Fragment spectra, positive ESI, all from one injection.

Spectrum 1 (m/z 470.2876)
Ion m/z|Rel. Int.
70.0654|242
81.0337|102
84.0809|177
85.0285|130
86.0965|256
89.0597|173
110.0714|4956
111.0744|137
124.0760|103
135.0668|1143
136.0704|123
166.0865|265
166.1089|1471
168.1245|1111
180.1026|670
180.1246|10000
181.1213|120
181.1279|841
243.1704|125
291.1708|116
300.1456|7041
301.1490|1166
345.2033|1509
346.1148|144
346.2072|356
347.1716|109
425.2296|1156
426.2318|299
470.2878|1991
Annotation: Mass differences fit C2H7N to 425.2296. Fragments with one fitting formula: 168.1245 C7H14N5+, 166.1089 C7H12N5+, 135.0668 C6H7N4+, 110.0714 C5H8N3+. Commonly read as 110.0714 (histidine immonium), though other structures fit. Eluted at 3.1 min.

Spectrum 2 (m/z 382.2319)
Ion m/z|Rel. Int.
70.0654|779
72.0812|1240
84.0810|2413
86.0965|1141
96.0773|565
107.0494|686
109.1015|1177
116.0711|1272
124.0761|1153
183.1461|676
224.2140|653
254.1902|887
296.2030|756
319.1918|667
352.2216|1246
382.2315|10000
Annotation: Mass differences fit CH2O to 352.2216. Fragments with one fitting formula: 124.0761 C7H10NO+, 116.0711 C5H10NO2+, 109.1015 C8H13+, 107.0494 C7H7O+, 86.0965 C5H12N+, 84.0810 C5H10N+, 72.0812 C4H10N+, 70.0654 C4H8N+. Commonly read as 86.0965 (leucine or isoleucine immonium), 84.0810 (lysine or pipecolate immonium), 70.0654 (proline immonium), though other structures fit. Eluted at 3.2 min.

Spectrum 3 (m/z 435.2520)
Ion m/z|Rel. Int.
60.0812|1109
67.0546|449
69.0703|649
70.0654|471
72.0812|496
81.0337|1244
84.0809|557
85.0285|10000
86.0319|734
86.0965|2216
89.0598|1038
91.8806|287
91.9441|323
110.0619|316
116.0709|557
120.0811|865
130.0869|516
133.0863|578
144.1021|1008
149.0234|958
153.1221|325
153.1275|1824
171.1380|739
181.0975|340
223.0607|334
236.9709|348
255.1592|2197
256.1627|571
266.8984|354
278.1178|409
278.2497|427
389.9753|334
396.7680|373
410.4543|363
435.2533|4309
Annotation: Fragments with one fitting formula: 171.1380 C10H19O2+, 153.1275 C10H17O+, 144.1021 C7H14NO2+, 133.0863 C6H13O3+, 130.0869 C6H12NO2+, 120.0811 C8H10N+, 116.0709 C5H10NO2+, 89.0598 C4H9O2+, 86.0965 C5H12N+, 85.0285 C4H5O2+, 84.0809 C5H10N+, 81.0337 C5H5O+, 69.0703 C5H9+, 60.0812 C3H10N+. Commonly read as 86.0965 (leucine or isoleucine immonium), 85.0285 (the acylcarnitine marker), though other structures fit. Formula candidates: C20H39N2O6S+ (score 0.40, explains 92%). Eluted at 3.1 min.

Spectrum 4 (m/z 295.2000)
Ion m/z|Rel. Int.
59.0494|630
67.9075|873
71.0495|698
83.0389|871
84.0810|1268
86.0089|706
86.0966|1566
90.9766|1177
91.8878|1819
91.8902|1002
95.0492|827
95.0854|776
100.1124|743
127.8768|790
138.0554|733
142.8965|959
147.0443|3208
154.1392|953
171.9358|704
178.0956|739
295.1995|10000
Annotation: Ion formula probably C14H28N2NaO3+. Another ion of the same compound would help confirm this. Eluted at 3.2 min.

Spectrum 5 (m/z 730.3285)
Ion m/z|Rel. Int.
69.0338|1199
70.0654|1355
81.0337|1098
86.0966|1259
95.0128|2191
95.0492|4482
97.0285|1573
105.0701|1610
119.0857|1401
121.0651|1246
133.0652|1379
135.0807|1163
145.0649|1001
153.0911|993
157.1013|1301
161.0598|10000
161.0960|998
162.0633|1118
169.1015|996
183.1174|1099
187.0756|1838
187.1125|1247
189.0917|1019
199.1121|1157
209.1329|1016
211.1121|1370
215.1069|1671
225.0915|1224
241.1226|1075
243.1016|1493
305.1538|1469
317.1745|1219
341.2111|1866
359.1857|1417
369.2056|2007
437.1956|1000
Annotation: [M+NH4]+ of C34H48O16; a weak lead is Nomilinic acid glycoside, CC(=O)OC(CC(=O)O)C1(C)C(C(C)(C)O)CC(=O)C2(C)C1CCC(C)(C(OC1OC(CO)C(O)C(O)C1O)c1ccoc1)C21OC1C(=O)O or something close to it. (p = 0.51). Eluted at 3.2 min.
Possible structures for C34H48O16 [M+NH4]+ (probability): Nomilinic acid glycoside, CC(=O)OC(CC(=O)O)C1(C)C(C(C)(C)O)CC(=O)C2(C)C1CCC(C)(C(OC1OC(CO)C(O)C(O)C1O)c1ccoc1)C21OC1C(=O)O: 0.40 | something else: 0.60
Assigned peaks: 369.2056 = C23H29O4+ | 359.1857 = C21H27O5+ | 341.2111 = C22H29O3+ | 317.1745 = C19H25O4+ | 305.1538 = C21H21O2+ | 243.1016 = C15H15O3+ | 241.1226 = C16H17O2+ | 225.0915 = C15H13O2+ | 215.1069 = C14H15O2+ | 211.1121 = C15H15O+ | 209.1329 = C16H17+ | 199.1121 = C14H15O+ | 189.0917 = C12H13O2+ | 187.1125 = C13H15O+ | 187.0756 = C12H11O2+ | 183.1174 = C14H15+ | 169.1015 = C13H13+ | 161.0960 = C11H13O+ | 161.0598 = C10H9O2+ | 157.1013 = C12H13+ | 153.0911 = C9H13O2+ | 145.0649 = C10H9O+ | 135.0807 = C9H11O+ | 133.0652 = C9H9O+ | 121.0651 = C8H9O+ | 119.0857 = C9H11+ | 105.0701 = C8H9+ | 97.0285 = C5H5O2+ | 95.0492 = C6H7O+ | 95.0128 = C5H3O2+ | 81.0337 = C5H5O+ | 69.0338 = C4H5O+

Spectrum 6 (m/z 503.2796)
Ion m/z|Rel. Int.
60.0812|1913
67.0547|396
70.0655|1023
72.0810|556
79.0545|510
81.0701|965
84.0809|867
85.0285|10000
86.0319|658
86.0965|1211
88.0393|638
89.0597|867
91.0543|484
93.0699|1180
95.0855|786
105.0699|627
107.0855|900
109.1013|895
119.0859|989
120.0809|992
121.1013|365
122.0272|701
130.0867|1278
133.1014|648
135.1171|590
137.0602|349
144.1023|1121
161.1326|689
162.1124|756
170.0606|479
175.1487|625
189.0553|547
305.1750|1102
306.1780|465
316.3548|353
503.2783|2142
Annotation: Fragments with one fitting formula: 162.1124 C7H16NO3+, 161.1326 C12H17+, 144.1023 C7H14NO2+, 135.1171 C10H15+, 133.1014 C10H13+, 130.0867 C6H12NO2+, 120.0809 C8H10N+, 119.0859 C9H11+, 109.1013 C8H13+, 107.0855 C8H11+, 105.0699 C8H9+, 95.0855 C7H11+, 93.0699 C7H9+, 89.0597 C4H9O2+, 88.0393 C3H6NO2+, 86.0965 C5H12N+, 85.0285 C4H5O2+, 84.0809 C5H10N+, 81.0701 C6H9+, 79.0545 C6H7+, 72.0810 C4H10N+, 70.0655 C4H8N+, 60.0812 C3H10N+. Commonly read as 85.0285 (the acylcarnitine marker), though other structures fit. Eluted at 3.1 min.

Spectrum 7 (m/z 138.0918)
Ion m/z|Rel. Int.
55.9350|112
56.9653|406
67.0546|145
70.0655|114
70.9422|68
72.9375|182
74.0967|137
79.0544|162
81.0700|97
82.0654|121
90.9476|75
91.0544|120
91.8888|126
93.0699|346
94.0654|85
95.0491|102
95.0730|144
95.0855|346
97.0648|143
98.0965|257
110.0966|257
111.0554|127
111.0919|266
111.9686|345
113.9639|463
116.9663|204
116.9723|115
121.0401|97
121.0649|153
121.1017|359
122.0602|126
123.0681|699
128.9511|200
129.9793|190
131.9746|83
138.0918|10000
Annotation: Ion formula probably C8H12NO+. Eluted at 3.1 min.

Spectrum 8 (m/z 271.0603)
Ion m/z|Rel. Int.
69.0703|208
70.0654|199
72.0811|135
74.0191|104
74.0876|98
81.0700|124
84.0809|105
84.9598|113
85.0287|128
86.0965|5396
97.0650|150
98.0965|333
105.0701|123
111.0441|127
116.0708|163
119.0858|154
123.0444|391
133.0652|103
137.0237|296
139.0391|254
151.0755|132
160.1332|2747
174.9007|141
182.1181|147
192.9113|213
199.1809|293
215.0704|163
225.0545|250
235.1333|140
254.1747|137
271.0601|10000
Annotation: Fragments with one fitting formula: 123.0444 C7H7O2+, 86.0965 C5H12N+. Commonly read as 86.0965 (leucine or isoleucine immonium), though other structures fit. Eluted at 3.1 min.

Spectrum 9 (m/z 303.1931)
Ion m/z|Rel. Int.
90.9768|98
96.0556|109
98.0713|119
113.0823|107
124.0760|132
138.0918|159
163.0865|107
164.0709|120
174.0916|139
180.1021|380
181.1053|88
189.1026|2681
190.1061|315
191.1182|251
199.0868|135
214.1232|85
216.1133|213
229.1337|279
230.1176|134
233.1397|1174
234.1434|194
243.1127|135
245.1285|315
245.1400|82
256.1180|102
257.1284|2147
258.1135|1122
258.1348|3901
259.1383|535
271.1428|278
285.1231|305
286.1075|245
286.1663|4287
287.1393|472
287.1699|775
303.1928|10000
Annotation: Mass differences fit NH3 to 286.1663, C2H7N to 258.1348. Eluted at 3.1 min.

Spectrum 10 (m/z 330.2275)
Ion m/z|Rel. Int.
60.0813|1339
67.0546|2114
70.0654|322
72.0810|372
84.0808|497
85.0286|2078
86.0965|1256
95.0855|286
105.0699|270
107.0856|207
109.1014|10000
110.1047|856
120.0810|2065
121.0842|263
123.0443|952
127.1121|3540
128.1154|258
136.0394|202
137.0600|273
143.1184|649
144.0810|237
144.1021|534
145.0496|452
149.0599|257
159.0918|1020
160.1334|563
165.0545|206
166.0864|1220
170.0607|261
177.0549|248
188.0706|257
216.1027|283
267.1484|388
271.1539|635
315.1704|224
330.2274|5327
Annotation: Ion C17H32NO5+, likely [M+H]+ of C17H31NO5; structure open. (p = 0.85). Eluted at 3.2 min.
Assigned peaks: 330.2274 = C17H32NO5+ precursor | 271.1539 = C14H23O5+ | 166.0864 = C9H12NO2+ | 160.1334 = C8H18NO2+ | 145.0496 = C6H9O4+ | 144.1021 = C7H14NO2+ | 127.1121 = C8H15O+ | 123.0443 = C7H7O2+ | 120.0810 = C8H10N+ | 109.1014 = C8H13+ | 86.0965 = C5H12N+ | 85.0286 = C4H5O2+ | 84.0808 = C5H10N+ | 67.0546 = C5H7+ | 60.0813 = C3H10N+

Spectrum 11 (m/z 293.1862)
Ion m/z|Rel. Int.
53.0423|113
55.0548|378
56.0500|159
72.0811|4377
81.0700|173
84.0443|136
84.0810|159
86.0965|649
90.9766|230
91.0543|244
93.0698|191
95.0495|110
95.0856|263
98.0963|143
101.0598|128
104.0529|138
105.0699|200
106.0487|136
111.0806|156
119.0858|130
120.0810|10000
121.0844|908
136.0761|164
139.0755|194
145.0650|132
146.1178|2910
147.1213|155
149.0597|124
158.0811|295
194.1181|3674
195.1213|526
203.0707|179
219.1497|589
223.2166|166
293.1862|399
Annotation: [M+H]+ of C16H24N2O3; probably CCOC(=O)C(Cc1ccccc1)NC(=O)C(N)C(C)C or a near isomer. Likely class: Carboxylic acids and derivatives. (p = 0.73). Eluted at 3.0 min.
Possible structures for C16H24N2O3 [M+H]+ (probability): CCOC(=O)C(Cc1ccccc1)NC(=O)C(N)C(C)C: 0.73 | something else: 0.27
Assigned peaks: 293.1862 = C16H25N2O3+ precursor | 219.1497 = C13H19N2O+ | 194.1181 = C11H16NO2+ | 146.1178 = C7H16NO2+ | 120.0810 = C8H10N+ | 86.0965 = C5H12N+ | 72.0811 = C4H10N+

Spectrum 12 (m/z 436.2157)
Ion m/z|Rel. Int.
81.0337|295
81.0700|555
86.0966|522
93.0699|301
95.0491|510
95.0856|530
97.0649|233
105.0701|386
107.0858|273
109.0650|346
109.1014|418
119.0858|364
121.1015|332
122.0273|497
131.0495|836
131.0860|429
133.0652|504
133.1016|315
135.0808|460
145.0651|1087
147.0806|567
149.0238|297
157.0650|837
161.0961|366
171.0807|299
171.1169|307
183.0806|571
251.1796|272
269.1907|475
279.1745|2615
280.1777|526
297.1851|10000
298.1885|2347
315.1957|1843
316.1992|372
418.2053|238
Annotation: Ion formula probably C23H34NO5S+. (p = 0.69). Eluted at 3.2 min.
Assigned peaks: 315.1957 = C20H27O3+ | 297.1851 = C20H25O2+ | 279.1745 = C20H23O+ | 269.1907 = C19H25O+ | 183.0806 = C13H11O+ | 157.0650 = C11H9O+ | 147.0806 = C10H11O+ | 145.0651 = C10H9O+ | 135.0808 = C9H11O+ | 133.0652 = C9H9O+ | 131.0860 = C10H11+ | 131.0495 = C9H7O+ | 122.0273 = C3H8NO2S+ | 109.1014 = C8H13+ | 95.0856 = C7H11+ | 95.0491 = C6H7O+ | 86.0966 = C5H12N+ | 81.0700 = C6H9+

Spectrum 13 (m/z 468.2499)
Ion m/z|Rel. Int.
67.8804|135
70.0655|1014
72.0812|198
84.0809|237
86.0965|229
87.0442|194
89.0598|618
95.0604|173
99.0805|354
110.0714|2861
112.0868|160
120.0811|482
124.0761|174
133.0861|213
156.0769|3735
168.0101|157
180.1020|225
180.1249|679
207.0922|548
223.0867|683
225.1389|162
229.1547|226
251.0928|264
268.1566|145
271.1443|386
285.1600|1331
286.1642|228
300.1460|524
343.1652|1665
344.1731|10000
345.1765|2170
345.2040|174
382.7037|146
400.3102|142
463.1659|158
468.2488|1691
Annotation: Ion formula probably C26H34N3O5+. Possibly formed in the source. (p = 0.89). Eluted at 3.2 min.
Assigned peaks: 468.2488 = C26H34N3O5+ precursor | 344.1731 = C19H24N2O4+• | 343.1652 = C19H23N2O4+ | 285.1600 = C17H21N2O2+ | 223.0867 = C14H11N2O+ | 207.0922 = C14H11N2+ | 156.0769 = C6H10N3O2+ | 120.0811 = C8H10N+ | 110.0714 = C5H8N3+ | 70.0655 = C4H8N+

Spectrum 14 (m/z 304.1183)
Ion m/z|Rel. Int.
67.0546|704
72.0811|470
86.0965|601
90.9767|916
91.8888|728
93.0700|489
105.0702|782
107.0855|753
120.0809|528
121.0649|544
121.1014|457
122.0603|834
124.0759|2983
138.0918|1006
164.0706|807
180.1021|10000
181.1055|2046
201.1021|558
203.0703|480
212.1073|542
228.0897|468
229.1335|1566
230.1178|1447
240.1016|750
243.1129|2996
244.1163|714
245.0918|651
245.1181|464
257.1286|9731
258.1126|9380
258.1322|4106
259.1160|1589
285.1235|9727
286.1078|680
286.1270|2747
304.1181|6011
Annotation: Ion formula probably C16H18NO5+. This scan alone may not settle the call. Much of the strong signal is not assigned to this ion. Eluted at 3.3 min.

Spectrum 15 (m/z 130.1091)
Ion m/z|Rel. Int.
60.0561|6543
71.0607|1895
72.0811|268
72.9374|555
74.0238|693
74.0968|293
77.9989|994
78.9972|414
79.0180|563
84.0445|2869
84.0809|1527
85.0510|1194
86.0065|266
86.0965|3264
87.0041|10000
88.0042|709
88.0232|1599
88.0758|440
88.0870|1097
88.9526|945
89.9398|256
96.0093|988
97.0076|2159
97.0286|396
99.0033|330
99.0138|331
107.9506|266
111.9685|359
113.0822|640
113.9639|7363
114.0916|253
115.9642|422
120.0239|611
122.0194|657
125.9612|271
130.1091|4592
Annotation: Ion C4H12N5+, likely [M+H]+ of C4H11N5; structure open. Much of the strong signal is not assigned to this ion. Eluted at 3.3 min.

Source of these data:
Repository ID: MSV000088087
